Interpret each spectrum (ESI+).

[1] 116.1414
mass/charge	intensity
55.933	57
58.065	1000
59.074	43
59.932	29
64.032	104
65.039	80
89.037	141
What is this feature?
Fragments with one fitting formula: 58.065 C3H8N+. No formula scored well. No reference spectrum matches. It comes off at 0.5 min.

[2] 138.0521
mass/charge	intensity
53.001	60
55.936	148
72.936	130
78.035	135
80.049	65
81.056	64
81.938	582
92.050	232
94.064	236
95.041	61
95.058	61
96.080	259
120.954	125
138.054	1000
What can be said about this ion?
Ion formula C7H8NO2+; adduct and structure open. It comes off at 0.5 min.

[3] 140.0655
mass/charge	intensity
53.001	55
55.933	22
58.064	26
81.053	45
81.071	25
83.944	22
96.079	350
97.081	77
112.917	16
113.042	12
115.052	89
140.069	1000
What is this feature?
Fragments with one fitting formula: 81.071 C6H9+. No formula scored well. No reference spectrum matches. It comes off at 1.1 min.

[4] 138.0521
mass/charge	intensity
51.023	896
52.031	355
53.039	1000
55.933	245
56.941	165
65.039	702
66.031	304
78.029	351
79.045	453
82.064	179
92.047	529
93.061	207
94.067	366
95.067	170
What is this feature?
Precursor loses CH2O2 to 92.047. Fragments with one fitting formula: 65.039 C5H5+, 53.039 C4H5+. No formula scored well. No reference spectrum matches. It comes off at 0.9 min.

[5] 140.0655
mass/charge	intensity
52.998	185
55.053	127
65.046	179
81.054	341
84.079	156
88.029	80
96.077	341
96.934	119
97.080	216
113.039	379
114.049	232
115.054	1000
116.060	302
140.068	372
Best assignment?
Fragments with one fitting formula: 84.079 C5H10N+, 55.053 C4H7+. No formula scored well. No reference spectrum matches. It comes off at 1.1 min.

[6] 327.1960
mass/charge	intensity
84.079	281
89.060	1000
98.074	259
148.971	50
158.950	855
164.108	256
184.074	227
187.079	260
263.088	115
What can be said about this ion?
Fragments with one fitting formula: 89.060 C4H9O2+, 84.079 C5H10N+. No formula scored well. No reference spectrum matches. It comes off at 0.9 min.

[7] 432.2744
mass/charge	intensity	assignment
89.058	198	C4H9O2+ (piece *CCOCCO)
133.088	175
134.092	53
177.117	100
221.143	70
229.905	34
415.250	1000	C18H39O10+ loss of NH3
416.255	259
417.258	21
432.277	672	precursor
Annotation?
Likely Nonaethylene glycol, OCCOCCOCCOCCOCCOCCOCCOCCOCCO (C18H38O10, [M+NH4]+). Class: Organooxygen compounds. Confidence 0.87. It comes off at 1.0 min.
Candidates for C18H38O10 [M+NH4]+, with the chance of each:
- Nonaethylene glycol, OCCOCCOCCOCCOCCOCCOCCOCCOCCO: 0.87
- other: 0.13

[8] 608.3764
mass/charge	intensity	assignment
89.057	445
131.070	529	C6H11O3+
133.087	1000	C6H13O3+ (piece *CCOCCOCCO)
177.109	94
265.160	289	C19H21O+
283.167	166	C19H23O2+
401.194	89
452.240	309
494.183	101
591.199	108
591.362	200	C26H55O14+ loss of NH3
593.372	204
605.724	50
Which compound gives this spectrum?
Likely HO-PEG13-OH, OCCOCCOCCOCCOCCOCCOCCOCCOCCOCCOCCOCCOCCO (C26H54O14, [M+NH4]+). Class: Organooxygen compounds. This scan alone may not settle the call. Confidence 0.78. It comes off at 1.2 min.
Candidates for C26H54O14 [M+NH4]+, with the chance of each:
- HO-PEG13-OH, OCCOCCOCCOCCOCCOCCOCCOCCOCCOCCOCCOCCOCCO: 0.78
- other: 0.22

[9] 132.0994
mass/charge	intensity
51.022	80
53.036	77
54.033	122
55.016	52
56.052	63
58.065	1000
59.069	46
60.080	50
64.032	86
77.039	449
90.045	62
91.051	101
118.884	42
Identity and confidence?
Fragments with one fitting formula: 58.065 C3H8N+. No formula scored well. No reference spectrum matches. It comes off at 0.7 min.

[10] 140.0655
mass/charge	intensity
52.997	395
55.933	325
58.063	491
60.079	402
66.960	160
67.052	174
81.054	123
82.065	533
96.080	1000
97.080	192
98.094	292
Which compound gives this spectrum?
Fragments with one fitting formula: 60.079 C3H10N+. No formula scored well. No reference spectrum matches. It comes off at 0.8 min.

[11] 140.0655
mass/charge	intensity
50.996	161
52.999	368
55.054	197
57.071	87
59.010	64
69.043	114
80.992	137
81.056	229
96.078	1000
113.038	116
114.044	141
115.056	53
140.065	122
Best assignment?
Precursor loses C3H9N to 80.992. No formula scored well. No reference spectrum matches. It comes off at 1.2 min.

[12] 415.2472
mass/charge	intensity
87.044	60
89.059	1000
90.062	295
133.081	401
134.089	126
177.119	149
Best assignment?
Fragments with one fitting formula: 89.059 C4H9O2+, 87.044 C4H7O2+. No formula scored well. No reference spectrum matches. It comes off at 1.1 min.

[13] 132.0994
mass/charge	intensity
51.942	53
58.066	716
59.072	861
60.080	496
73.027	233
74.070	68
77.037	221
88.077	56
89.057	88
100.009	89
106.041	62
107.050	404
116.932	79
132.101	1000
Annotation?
Precursor loses C3H9N to 73.027. Fragments with one fitting formula: 74.070 C2H8N3+, 73.027 C3H5O2+, 60.080 C3H10N+, 58.066 C3H8N+. No formula scored well. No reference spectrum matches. It comes off at 0.9 min.

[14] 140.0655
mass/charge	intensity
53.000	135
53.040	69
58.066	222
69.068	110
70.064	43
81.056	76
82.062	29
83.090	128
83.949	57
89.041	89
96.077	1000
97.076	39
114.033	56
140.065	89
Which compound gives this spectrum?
Precursor loses CO2 to 96.077. Fragments with one fitting formula: 69.068 C5H9+. No formula scored well. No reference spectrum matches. It comes off at 1.3 min.

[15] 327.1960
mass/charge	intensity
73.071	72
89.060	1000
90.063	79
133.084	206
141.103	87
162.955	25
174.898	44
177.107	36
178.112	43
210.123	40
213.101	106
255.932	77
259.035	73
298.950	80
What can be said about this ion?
Ion formula probably C18H31O3S+. This scan alone may not settle the call. Confidence 0.74. It comes off at 0.9 min.

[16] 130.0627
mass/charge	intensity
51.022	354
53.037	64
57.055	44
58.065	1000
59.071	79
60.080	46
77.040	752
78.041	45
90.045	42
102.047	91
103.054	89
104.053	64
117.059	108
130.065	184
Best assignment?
Fragments with one fitting formula: 58.065 C3H8N+. No formula scored well. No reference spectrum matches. It comes off at 0.5 min.

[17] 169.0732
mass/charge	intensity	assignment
58.063	31
65.034	27
77.036	99
82.062	35
89.037	172	C7H5+ loss of C4H4N2
101.037	44	C8H5+ loss of C3H4N2
115.054	1000	C9H7+ loss of C2H2N2
116.055	362
117.060	59
140.042	40
142.064	26
153.051	71
169.071	76
Identity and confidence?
Tentatively Norharman, c1ccc2c(c1)[nH]c1cnccc12 or a related isomer (C11H8N2, [M+H]+). Class: Indoles and derivatives. Confidence 0.63. It comes off at 1.1 min.
Candidates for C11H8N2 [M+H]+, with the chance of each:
- Norharman, c1ccc2c(c1)[nH]c1cnccc12: 0.39
- Carboline, c1ccc2c(c1)[nH]c1ncccc12: 0.05
- other: 0.56

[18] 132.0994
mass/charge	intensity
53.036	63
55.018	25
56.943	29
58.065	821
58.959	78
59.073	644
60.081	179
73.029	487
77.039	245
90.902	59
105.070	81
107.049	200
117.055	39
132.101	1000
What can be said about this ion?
Fragments with one fitting formula: 60.081 C3H10N+, 58.065 C3H8N+. No formula scored well. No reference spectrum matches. It comes off at 0.5 min.

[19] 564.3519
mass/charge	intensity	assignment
89.061	61
118.089	37
133.086	248	C6H13O3+
134.092	78
177.108	57
177.122	79
311.108	53
313.303	33
441.290	33
504.302	38	C21H46NO12+ loss of C3H8O
547.330	437	C24H51O13+ loss of NH3
548.331	274	C23H50NO13+ loss of CH4
549.328	71
564.359	1000	precursor
Annotation?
Ion formula probably C24H54NO13+. Confidence 0.88. It comes off at 1.1 min.

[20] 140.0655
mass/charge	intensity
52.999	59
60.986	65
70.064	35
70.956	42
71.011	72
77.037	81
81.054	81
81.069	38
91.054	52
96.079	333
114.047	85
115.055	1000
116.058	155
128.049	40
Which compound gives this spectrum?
No formula scored well. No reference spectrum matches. It comes off at 0.5 min.

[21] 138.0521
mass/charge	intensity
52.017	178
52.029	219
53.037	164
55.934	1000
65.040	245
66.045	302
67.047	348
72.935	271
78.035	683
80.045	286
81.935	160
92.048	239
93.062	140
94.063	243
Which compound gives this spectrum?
Ion formula probably C5H9NNaO2+. This scan alone may not settle the call. Some main peaks are unassigned, so the spectrum may be mixed. It comes off at 0.5 min.

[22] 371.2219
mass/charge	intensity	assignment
59.048	140	C3H7O+
87.045	82	C4H7O2+
89.060	1000	C4H9O2+ (piece *CCOCCO)
90.067	116
118.082	37
133.085	214	C6H13O3+ (piece *CCOCCOCCO)
151.085	39
371.217	48
What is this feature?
Likely Octaethylene glycol, OCCOCCOCCOCCOCCOCCOCCOCCO (C16H34O9, [M+H]+). Class: Organooxygen compounds. Confidence 0.89. It comes off at 1.0 min.
Candidates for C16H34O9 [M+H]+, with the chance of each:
- Octaethylene glycol, OCCOCCOCCOCCOCCOCCOCCOCCO: 0.89
- other: 0.11

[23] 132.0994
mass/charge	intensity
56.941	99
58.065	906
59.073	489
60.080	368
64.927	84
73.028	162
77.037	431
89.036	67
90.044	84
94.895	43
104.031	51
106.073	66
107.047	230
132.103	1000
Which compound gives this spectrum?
Fragments with one fitting formula: 60.080 C3H10N+, 58.065 C3H8N+. No formula scored well. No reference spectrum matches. It comes off at 0.6 min.

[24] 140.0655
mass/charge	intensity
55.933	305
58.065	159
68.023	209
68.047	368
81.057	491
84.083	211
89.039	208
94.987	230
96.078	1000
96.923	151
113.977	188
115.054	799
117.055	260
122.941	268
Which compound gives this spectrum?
No formula scored well. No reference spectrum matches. It comes off at 0.6 min.

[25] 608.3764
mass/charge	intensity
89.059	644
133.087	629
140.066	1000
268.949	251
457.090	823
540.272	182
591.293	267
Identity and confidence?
Ion formula C26H58NO14+; adduct and structure open. This scan alone may not settle the call. Some main peaks are unassigned, so the spectrum may be mixed. It comes off at 1.2 min.

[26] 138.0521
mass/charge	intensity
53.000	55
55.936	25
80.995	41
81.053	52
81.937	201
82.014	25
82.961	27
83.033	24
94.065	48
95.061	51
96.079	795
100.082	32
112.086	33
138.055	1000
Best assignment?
Ion formula probably C7H8NO2+. It comes off at 0.9 min.

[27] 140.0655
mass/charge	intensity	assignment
53.000	222	CH2NaO+ loss of C4H9NO
57.032	170	C3H5O+ loss of C2H6NNaO
70.982	211
72.938	47
81.056	272
82.061	114
96.078	1000	C4H11NNa+ loss of CO2
114.054	97
Best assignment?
Ion formula probably C5H11NNaO2+. Confidence 0.81. It comes off at 1.0 min.
Candidates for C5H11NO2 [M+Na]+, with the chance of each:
- Isovaline, CCC(C)(N)C(=O)O: 0.13
- other: 0.87

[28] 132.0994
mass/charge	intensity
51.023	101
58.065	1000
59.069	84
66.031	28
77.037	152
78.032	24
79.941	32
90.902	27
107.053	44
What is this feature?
Fragments with one fitting formula: 58.065 C3H8N+. No formula scored well. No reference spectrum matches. It comes off at 0.7 min.

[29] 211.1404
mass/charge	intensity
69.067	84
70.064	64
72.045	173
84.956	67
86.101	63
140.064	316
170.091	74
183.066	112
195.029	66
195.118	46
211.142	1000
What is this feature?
Fragments with one fitting formula: 72.045 C3H6NO+, 70.064 C4H8N+. No formula scored well. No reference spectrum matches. It comes off at 1.2 min.

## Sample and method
Organism or sample type: Antarctic bacteria
Instrument: Agilent QTOF
Sample metadata: medium: ISP4; treatment: untreated control
Data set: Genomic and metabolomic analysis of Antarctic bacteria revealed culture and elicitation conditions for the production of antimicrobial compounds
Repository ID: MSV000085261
